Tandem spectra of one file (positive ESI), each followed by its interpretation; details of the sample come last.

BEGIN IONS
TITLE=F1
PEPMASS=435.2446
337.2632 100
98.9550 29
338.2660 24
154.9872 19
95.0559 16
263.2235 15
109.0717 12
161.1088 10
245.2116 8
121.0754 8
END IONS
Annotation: No formula scored well. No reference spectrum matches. Elutes at 300 s.

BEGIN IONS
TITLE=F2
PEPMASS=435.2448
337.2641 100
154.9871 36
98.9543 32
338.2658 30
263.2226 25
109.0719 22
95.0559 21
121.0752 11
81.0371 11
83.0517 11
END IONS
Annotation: No formula scored well. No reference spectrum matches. Elutes at 301 s.

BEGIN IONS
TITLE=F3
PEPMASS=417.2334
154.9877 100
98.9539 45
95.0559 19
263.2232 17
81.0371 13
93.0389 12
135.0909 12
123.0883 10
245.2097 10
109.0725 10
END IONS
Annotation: No formula scored well. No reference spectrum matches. Elutes at 303 s.

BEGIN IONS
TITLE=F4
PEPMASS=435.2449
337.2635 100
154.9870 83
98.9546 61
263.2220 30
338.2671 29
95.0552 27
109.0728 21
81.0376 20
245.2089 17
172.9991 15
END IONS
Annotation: No formula scored well. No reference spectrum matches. Elutes at 305 s.

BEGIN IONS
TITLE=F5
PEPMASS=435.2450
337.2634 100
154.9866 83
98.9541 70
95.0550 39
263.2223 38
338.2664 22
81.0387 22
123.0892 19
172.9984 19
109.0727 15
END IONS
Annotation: No formula scored well. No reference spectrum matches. Elutes at 306 s.

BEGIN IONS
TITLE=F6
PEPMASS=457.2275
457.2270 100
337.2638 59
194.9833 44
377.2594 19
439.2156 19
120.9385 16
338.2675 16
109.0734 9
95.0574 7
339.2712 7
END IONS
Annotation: Mass differences fit H2O to 439.2156, HPO3 to 377.2594. No formula scored well. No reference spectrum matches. Elutes at 307 s.

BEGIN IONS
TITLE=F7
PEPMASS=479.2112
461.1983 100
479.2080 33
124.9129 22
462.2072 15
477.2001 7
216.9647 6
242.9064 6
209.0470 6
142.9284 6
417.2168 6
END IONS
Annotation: Mass differences fit H2O to 461.1983. Candidate ion formulas, none certain: C28H32ClN2O3+ (59% of fragment height). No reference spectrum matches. Elutes at 308 s.

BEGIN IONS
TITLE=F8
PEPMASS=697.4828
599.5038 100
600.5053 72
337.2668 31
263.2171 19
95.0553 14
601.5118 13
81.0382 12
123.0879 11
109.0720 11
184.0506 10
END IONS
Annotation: Mass differences fit H3PO4 to 599.5038. C39H70O8P+; most likely C39H69O8P as [M+H]+. No structure assigned. Elutes at 315 s.

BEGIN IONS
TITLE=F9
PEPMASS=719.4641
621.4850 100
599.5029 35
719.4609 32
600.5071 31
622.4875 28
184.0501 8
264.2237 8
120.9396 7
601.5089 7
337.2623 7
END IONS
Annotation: Mass differences fit H3PO4 to 621.4850. Main product ions: 621.4850 C39H66NaO4+, 599.5029 C37H68NaO4+. Ion formula probably C39H69NaO8P+. Estimated probability 0.51. Elutes at 326 s.

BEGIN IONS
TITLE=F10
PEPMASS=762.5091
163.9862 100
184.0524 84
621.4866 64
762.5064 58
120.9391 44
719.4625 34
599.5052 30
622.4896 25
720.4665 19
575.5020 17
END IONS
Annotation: Mass differences fit C2H8NO4P to 621.4866. Assigned ions: 719.4625 C41H68O8P+, 599.5052 C39H67O4+. A weak lead: PE 38:7, C43H72NO8P, [M+H]+. Estimated probability 0.61. Elutes at 339 s.

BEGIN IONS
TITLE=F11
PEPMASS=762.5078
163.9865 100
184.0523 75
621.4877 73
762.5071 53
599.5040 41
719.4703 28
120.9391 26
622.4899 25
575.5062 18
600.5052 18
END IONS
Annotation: Mass differences fit C2H8NO4P to 621.4877. A weak lead: PE 38:7, C43H72NO8P, [M+H]+. Estimated probability 0.61. Elutes at 341 s.

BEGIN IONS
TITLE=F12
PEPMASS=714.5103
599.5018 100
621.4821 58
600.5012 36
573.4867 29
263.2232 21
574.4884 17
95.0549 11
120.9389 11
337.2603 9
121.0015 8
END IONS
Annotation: Assigned ions: 621.4821 C34H70O7P+, 600.5012 C38H66NO4+, 573.4867 C37H65O4+. C39H73NO8P+; most likely C39H72NO8P as [M+H]+. No structure assigned. Estimated probability 0.75. Elutes at 343 s.

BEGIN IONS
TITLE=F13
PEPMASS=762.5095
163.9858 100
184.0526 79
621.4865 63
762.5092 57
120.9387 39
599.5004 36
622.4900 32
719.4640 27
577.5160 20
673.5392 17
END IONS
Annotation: Mass differences fit C2H8NO4P to 621.4865. Ion formula probably C41H74NNaO8P+. Estimated probability 0.69. Elutes at 344 s.

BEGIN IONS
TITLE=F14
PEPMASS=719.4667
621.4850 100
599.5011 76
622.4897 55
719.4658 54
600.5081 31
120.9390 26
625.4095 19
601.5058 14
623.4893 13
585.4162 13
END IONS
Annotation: Ion formula probably C39H69NaO8P+. Estimated probability 0.51. Elutes at 344 s.

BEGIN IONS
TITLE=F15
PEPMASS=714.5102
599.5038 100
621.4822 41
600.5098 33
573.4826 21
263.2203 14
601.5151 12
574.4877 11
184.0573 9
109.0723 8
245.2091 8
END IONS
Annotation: Ion formula probably C39H73NO8P+. A better scan would help confirm this. Estimated probability 0.76. Elutes at 344 s.

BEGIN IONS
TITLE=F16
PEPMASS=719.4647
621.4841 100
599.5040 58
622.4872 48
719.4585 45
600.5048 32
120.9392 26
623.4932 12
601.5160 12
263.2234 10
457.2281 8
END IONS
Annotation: Mass differences fit H3PO4 to 621.4841. Main product ions: 621.4841 C39H66NaO4+, 599.5040 C37H68NaO4+. A weak lead: PA 36:4, C39H69O8P, [M+Na]+. Estimated probability 0.50. Elutes at 348 s.

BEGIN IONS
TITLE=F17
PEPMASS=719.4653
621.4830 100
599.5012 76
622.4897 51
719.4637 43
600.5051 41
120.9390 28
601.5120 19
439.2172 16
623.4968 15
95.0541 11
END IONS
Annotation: Main product ions: 621.4830 C39H66NaO4+, 599.5012 C37H68NaO4+. A weak lead: PA 36:4, C39H69O8P, [M+Na]+. Estimated probability 0.50. Elutes at 349 s.

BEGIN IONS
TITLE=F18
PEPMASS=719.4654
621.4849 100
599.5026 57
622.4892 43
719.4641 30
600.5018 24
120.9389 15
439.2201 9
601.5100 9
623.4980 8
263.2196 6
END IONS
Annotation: Mass differences fit H3PO4 to 621.4849. A weak lead: PA 36:4, C39H69O8P, [M+Na]+. Estimated probability 0.51. Elutes at 351 s.

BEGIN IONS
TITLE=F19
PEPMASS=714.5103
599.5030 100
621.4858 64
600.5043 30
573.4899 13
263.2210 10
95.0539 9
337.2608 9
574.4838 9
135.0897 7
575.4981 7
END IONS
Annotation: Mass differences fit C2H8NO4P to 573.4899. Likely the lipid PE 34:3 (C39H72NO8P, [M+H]+). A better scan would help confirm this. Estimated probability 0.72. Elutes at 351 s.

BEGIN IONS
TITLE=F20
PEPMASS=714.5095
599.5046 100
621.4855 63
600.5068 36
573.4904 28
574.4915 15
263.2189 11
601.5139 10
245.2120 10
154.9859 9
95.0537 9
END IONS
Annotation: Mass differences fit C2H8NO4P to 573.4904. Fragments: 621.4855 C34H70O7P+, 573.4904 C37H65O4+. C39H73NO8P+; most likely C39H72NO8P as [M+H]+. No structure assigned. Estimated probability 0.76. Elutes at 353 s.

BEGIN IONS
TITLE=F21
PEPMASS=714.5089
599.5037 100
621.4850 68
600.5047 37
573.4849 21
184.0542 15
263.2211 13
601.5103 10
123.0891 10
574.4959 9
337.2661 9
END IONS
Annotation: Likely the lipid PE 34:3 (C39H72NO8P, [M+H]+). A better scan would help confirm this. Estimated probability 0.72. Elutes at 355 s.

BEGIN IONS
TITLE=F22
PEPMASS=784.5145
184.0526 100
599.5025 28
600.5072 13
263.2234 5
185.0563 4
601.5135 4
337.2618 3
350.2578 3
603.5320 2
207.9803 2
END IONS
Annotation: Ion formula probably C40H76NNaO10P+. This ion alone may not settle the call. Estimated probability 0.52. Elutes at 360 s.

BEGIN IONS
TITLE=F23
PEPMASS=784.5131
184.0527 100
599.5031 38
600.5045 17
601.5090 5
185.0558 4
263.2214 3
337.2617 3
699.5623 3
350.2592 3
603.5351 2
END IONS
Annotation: Likely the lipid PS 34:1 (C40H76NO10P, [M+Na]+). This ion alone may not settle the call. Estimated probability 0.85. Elutes at 362 s.

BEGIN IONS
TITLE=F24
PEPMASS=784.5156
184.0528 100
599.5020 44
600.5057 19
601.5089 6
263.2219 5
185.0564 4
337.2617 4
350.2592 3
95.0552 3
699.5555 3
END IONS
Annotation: Likely the lipid PS 34:1 (C40H76NO10P, [M+Na]+). This ion alone may not settle the call. Estimated probability 0.76. Elutes at 363 s.

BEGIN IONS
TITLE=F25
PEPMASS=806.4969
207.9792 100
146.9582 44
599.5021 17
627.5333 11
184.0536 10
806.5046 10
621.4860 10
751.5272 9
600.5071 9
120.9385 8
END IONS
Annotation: Likely the lipid PS 36:4 (C42H74NO10P, [M+Na]+). This ion alone may not settle the call. Estimated probability 0.73. Elutes at 364 s.

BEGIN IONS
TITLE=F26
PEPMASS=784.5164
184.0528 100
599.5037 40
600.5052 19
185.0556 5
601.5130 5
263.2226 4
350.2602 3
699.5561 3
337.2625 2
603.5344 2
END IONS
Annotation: Likely the lipid PS 34:1 (C40H76NO10P, [M+Na]+). This ion alone may not settle the call. Estimated probability 0.73. Elutes at 365 s.

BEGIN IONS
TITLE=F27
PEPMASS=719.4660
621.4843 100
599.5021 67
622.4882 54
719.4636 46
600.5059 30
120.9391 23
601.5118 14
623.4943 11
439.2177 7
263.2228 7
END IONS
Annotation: Fragments: 621.4843 C39H66NaO4+, 599.5021 C37H68NaO4+. A weak lead: PA 36:4, C39H69O8P, [M+Na]+. Estimated probability 0.51. Elutes at 375 s.

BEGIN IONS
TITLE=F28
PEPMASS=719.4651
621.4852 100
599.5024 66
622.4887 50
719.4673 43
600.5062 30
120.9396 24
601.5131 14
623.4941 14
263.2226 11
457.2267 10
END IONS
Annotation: Mass differences fit H3PO4 to 621.4852. Assigned ions: 621.4852 C39H66NaO4+, 599.5024 C37H68NaO4+, 263.2226 C14H31O4+. A weak lead: PA 36:4, C39H69O8P, [M+Na]+. Estimated probability 0.51. Elutes at 377 s.

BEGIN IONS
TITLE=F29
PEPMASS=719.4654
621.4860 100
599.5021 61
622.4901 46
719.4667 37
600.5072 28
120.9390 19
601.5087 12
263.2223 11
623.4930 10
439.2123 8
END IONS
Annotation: Mass differences fit H3PO4 to 621.4860. Main product ions: 621.4860 C39H66NaO4+, 599.5021 C37H68NaO4+. A weak lead: PA 36:4, C39H69O8P, [M+Na]+. Estimated probability 0.50. Elutes at 380 s.

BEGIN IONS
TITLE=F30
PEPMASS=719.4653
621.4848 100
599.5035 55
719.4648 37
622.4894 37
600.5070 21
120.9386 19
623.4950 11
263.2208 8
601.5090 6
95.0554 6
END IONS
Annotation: Mass differences fit H3PO4 to 621.4848. Main product ions: 621.4848 C39H66NaO4+, 599.5035 C37H68NaO4+, 263.2208 C14H31O4+. A weak lead: PA 36:4, C39H69O8P, [M+Na]+. Estimated probability 0.51. Elutes at 382 s.

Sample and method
Sample origin: Aphroditeola olida
Instrument: impact HD
Sample: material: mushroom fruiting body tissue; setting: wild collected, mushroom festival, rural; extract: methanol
Title: Mount Pisgah Mushrooms 2019 Samples
Tags: Mushrooms, Mount Pisgah
Accession: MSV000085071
